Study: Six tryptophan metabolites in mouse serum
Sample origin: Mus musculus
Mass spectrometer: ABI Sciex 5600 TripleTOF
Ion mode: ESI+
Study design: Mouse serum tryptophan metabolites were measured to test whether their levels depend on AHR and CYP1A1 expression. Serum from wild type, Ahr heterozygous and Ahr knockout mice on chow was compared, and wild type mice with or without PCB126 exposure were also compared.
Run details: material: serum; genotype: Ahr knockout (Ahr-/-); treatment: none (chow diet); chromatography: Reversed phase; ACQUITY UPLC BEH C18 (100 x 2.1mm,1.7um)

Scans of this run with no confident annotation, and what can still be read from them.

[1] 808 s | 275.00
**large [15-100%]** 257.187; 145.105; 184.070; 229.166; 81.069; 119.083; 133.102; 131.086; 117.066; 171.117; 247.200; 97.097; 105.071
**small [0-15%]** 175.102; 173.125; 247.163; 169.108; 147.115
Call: Unassigned.

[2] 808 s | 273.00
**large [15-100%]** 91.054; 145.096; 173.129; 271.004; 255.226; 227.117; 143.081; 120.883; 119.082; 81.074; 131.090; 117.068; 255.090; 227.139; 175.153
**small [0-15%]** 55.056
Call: Likely inorganic or metal-containing ion. This scan alone may not settle the call.

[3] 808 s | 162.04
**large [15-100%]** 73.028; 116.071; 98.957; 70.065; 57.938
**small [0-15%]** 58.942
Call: Fragments with one fitting formula: 73.028 C3H5O2+.

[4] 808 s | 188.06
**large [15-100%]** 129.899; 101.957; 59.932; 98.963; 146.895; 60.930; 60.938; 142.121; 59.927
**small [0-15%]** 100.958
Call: Likely inorganic or metal-containing ion.

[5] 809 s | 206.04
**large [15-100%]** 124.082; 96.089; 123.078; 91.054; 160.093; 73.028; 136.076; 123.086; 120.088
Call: Likely inorganic or metal-containing ion. This scan alone may not settle the call.

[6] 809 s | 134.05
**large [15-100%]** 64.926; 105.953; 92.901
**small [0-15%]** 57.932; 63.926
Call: Likely inorganic or metal-containing ion. This scan alone may not settle the call.

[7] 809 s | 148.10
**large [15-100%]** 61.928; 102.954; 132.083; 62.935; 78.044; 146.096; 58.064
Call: Likely inorganic or metal-containing ion. This scan alone may not settle the call.

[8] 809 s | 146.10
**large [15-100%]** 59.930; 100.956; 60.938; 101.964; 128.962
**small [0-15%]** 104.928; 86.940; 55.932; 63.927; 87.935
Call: Likely inorganic or metal-containing ion.

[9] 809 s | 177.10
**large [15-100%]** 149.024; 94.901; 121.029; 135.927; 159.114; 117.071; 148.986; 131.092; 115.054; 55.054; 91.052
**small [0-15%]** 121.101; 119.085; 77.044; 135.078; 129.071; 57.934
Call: Fragments with one fitting formula: 121.101 C9H13+, 119.085 C9H11+, 55.054 C4H7+.

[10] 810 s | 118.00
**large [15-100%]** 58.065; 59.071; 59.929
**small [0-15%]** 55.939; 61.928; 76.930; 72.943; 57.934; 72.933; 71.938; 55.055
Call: Likely inorganic or metal-containing ion. This scan alone may not settle the call.

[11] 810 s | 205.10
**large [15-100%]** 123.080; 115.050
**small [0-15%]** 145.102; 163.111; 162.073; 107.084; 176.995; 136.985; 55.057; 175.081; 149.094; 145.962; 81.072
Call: Fragments with one fitting formula: 115.050 C4H7N2O2+.

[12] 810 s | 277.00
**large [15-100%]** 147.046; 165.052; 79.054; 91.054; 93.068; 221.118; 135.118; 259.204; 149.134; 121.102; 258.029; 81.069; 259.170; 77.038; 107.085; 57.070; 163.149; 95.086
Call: Fragments with one fitting formula: 91.054 C7H7+, 79.054 C6H7+, 57.070 C4H9+. Often a marker: 91.054 (benzyl or tropylium); isomers are possible.

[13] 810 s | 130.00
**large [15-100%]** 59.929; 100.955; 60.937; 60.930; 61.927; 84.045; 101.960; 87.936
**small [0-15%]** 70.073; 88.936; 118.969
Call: Likely inorganic or metal-containing ion.

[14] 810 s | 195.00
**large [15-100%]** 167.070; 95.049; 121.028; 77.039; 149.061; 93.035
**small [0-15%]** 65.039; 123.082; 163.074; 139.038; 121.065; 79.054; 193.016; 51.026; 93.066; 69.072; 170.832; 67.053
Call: Fragments with one fitting formula: 121.028 C7H5O2+.

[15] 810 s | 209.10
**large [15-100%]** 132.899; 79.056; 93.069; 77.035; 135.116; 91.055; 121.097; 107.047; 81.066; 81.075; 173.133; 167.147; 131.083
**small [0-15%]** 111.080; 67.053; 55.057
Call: Likely inorganic or metal-containing ion. This scan alone may not settle the call.

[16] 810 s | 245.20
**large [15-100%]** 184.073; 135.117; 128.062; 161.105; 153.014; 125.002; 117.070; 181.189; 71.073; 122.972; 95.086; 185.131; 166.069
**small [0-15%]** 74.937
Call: Likely inorganic or metal-containing ion. This scan alone may not settle the call.

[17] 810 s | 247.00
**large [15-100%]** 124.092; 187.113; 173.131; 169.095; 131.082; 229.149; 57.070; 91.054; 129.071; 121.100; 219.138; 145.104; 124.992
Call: Likely inorganic or metal-containing ion. This scan alone may not settle the call.

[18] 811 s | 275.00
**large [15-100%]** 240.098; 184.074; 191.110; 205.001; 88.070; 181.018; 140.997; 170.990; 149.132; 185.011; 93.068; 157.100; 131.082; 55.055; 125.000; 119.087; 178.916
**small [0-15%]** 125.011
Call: Fragments with one fitting formula: 55.055 C4H7+.

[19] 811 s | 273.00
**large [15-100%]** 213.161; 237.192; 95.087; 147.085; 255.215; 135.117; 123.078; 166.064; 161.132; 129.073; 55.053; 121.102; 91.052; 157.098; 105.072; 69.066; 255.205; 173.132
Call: Likely inorganic or metal-containing ion. This scan alone may not settle the call.

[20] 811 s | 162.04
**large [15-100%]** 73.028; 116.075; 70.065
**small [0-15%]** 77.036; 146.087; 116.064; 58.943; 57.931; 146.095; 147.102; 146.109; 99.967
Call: Fragments with one fitting formula: 73.028 C3H5O2+.

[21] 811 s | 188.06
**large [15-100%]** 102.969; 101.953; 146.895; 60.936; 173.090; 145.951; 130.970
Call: Likely inorganic or metal-containing ion. This scan alone may not settle the call.

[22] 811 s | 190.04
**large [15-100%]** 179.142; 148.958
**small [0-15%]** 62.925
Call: Likely inorganic or metal-containing ion. This scan alone may not settle the call.

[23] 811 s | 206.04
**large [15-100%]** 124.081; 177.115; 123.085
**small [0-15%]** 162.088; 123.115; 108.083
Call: Likely inorganic or metal-containing ion. This scan alone may not settle the call.

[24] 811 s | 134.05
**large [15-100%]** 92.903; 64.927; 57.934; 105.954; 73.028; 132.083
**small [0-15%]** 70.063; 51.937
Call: Likely inorganic or metal-containing ion.

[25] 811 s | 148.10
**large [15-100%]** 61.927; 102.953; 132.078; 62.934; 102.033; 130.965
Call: Likely inorganic or metal-containing ion. This scan alone may not settle the call.
